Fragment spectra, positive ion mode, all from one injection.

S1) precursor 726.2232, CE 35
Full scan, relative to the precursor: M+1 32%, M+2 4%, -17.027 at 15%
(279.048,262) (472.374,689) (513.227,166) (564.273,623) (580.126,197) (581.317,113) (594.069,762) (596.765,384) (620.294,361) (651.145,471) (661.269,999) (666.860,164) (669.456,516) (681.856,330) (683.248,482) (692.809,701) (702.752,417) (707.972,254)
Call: Best ion formula, uncertain: C32H40NO18+. This ion alone may not settle the call. Much of the strong signal is not assigned to this ion. tR 16.6 min.

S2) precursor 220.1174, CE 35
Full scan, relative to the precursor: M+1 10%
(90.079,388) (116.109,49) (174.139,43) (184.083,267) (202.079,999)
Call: Composition C9H18NO5+; not identified further. A better scan would help confirm this. Much of the strong signal is not assigned to this ion. tR 15.1 min.

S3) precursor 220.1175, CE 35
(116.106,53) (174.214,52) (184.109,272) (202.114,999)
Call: Composition C9H18NO5+; not identified further. A better scan would help confirm this. Much of the strong signal is not assigned to this ion. tR 15.2 min.

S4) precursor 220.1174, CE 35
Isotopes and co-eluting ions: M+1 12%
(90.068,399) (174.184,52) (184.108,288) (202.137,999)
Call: Composition C9H18NO5+; not identified further. A better scan would help confirm this. Much of the strong signal is not assigned to this ion. tR 15.2 min.

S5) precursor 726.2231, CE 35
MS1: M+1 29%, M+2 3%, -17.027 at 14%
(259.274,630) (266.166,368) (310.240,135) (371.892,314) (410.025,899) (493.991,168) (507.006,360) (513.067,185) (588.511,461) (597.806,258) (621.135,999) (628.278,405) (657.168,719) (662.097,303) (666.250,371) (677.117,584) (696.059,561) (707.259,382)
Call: Best ion formula, uncertain: C32H40NO18+. This ion alone may not settle the call. Much of the strong signal is not assigned to this ion. tR 16.6 min.

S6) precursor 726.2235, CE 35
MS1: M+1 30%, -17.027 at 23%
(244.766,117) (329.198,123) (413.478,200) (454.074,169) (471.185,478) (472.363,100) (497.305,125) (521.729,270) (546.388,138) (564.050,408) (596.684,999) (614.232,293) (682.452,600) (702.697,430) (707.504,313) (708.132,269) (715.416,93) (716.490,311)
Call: Composition C32H40NO18+; not identified further. This ion alone may not settle the call. Much of the strong signal is not assigned to this ion. tR 16.6 min.

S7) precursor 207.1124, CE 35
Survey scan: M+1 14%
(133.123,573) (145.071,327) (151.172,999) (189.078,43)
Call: Best ion formula, uncertain: C11H15N2O2+. This ion alone may not settle the call. Much of the strong signal is not assigned to this ion. tR 14.7 min.

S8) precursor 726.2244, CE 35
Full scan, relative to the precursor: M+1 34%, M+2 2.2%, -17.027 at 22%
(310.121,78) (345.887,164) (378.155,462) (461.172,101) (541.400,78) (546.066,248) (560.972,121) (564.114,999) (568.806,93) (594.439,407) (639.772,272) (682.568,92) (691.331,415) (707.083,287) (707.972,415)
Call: Best ion formula, uncertain: C32H40NO18+. This ion alone may not settle the call. Much of the strong signal is not assigned to this ion. tR 16.5 min.

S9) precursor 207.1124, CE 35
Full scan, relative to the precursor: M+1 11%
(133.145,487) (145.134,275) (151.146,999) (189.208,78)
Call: Best ion formula, uncertain: C11H15N2O2+. This ion alone may not settle the call. Much of the strong signal is not assigned to this ion. tR 14.8 min.

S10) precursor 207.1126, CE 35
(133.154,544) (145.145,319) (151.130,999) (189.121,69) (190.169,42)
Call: Best ion formula, uncertain: C11H15N2O2+. This ion alone may not settle the call. Much of the strong signal is not assigned to this ion. tR 14.9 min.

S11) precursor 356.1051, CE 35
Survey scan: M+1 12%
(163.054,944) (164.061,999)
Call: Likely Chlorogenic Acid, O=C(C=Cc1ccc(O)c(O)c1)OC1CC(O)(C(=O)O)CC(O)C1O or a close isomer (C16H18O9, [M+H]+). What was isolated is the M+1 isotope of that ion. (p = 0.76). tR 16.6 min.

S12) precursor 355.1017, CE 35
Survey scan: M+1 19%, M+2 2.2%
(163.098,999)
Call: Composition C16H19O9+; not identified further. A better scan would help confirm this. Much of the strong signal is not assigned to this ion. tR 16.7 min.

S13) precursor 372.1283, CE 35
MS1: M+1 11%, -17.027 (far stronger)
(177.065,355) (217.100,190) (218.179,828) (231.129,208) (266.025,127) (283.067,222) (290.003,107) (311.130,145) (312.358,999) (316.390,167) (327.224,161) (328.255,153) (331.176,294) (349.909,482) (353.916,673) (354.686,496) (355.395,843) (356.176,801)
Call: Composition C16H22NO9+; not identified further. This ion alone may not settle the call. Much of the strong signal is not assigned to this ion. tR 16.7 min.

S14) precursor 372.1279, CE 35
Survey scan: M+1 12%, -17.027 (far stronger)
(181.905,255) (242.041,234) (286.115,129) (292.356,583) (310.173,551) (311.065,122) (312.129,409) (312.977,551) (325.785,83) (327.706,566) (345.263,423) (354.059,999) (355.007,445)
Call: Composition C16H22NO9+; not identified further. This ion alone may not settle the call. Much of the strong signal is not assigned to this ion. tR 16.6 min.

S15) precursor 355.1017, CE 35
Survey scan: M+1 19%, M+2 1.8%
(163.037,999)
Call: Composition C16H19O9+; not identified further. A better scan would help confirm this. Much of the strong signal is not assigned to this ion. tR 16.6 min.

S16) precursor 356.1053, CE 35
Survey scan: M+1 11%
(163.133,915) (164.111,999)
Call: Composition C16H19O9+; not identified further. What was isolated is the M+1 isotope of that ion. tR 16.7 min.

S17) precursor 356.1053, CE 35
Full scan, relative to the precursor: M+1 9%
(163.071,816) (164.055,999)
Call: Best ion formula, uncertain: C16H19O9+. What was isolated is the M+1 isotope of that ion. tR 16.6 min.

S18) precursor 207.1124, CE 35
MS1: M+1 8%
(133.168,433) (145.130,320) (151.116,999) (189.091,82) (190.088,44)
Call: Best ion formula, uncertain: C11H15N2O2+. This ion alone may not settle the call. Much of the strong signal is not assigned to this ion. tR 14.9 min.

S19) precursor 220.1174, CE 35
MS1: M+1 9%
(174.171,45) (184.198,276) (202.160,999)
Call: Composition C9H18NO5+; not identified further. A better scan would help confirm this. Much of the strong signal is not assigned to this ion. tR 15.1 min.

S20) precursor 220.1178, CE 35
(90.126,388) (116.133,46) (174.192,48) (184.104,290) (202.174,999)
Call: Composition C9H18NO5+; not identified further. A better scan would help confirm this. Much of the strong signal is not assigned to this ion. tR 15.0 min.

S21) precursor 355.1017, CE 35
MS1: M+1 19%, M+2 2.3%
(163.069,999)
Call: Composition C16H19O9+; not identified further. A better scan would help confirm this. Much of the strong signal is not assigned to this ion. tR 16.6 min.

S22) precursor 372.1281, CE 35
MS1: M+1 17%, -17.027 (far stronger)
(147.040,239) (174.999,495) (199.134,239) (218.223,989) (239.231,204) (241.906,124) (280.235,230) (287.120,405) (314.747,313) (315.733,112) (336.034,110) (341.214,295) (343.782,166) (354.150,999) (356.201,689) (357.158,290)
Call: Composition C16H22NO9+; not identified further. This ion alone may not settle the call. Much of the strong signal is not assigned to this ion. tR 16.7 min.

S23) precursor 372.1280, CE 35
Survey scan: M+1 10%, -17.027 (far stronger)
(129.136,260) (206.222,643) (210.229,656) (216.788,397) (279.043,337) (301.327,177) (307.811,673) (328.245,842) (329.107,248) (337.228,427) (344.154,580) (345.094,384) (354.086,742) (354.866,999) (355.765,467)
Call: Composition C16H22NO9+; not identified further. This ion alone may not settle the call. Much of the strong signal is not assigned to this ion. tR 16.6 min.

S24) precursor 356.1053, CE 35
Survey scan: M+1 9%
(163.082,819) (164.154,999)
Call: Best ion formula, uncertain: C16H19O9+. What was isolated is the M+1 isotope of that ion. tR 16.6 min.

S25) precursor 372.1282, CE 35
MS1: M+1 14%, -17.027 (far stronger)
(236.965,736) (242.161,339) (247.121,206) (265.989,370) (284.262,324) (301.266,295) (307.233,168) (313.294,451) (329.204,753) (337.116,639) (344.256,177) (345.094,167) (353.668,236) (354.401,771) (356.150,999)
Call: Composition C16H22NO9+; not identified further. This ion alone may not settle the call. Much of the strong signal is not assigned to this ion. tR 16.5 min.

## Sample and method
Organism listed for the study: Brassica oleracea var. capitata
Mass spectrometer: LTQ-FT (Thermo Fisher Scientific)
This injection: cultivar: Kinkei201gou; tissue: leaf; organism: Brassica oleracea var. capitata
Dataset: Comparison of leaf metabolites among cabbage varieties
